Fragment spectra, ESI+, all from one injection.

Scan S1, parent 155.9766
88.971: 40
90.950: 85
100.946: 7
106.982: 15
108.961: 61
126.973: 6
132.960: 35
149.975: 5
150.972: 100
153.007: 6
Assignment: Reads as inorganic or metal-containing ion. Estimated probability 0.80. tR 10.3 min.

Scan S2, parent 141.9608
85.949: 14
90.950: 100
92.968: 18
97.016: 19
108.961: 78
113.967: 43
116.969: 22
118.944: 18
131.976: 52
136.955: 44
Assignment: Reads as inorganic or metal-containing ion. Estimated probability 0.80. tR 10.4 min.

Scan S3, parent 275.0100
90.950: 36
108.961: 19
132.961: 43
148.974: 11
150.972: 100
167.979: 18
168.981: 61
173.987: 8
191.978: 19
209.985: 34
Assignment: Reads as inorganic or metal-containing ion. Estimated probability 0.80. tR 10.4 min.

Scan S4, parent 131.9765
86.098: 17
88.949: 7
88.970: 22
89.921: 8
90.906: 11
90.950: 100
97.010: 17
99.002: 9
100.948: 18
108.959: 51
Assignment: Reads as inorganic or metal-containing ion. A better scan would help confirm this. Estimated probability 0.78. tR 10.4 min.

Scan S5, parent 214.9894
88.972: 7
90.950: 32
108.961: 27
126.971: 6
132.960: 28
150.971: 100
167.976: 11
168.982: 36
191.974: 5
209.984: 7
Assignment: Reads as inorganic or metal-containing ion. Estimated probability 0.80. tR 10.5 min.

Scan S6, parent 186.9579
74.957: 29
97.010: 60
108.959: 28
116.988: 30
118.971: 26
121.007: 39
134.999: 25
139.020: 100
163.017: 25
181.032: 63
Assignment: Reads as inorganic or metal-containing ion. A better scan would help confirm this. Estimated probability 0.77. tR 10.5 min.

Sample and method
Organisms in the study include: Mus musculus, Leishmania major
Instrument: maXis
Study: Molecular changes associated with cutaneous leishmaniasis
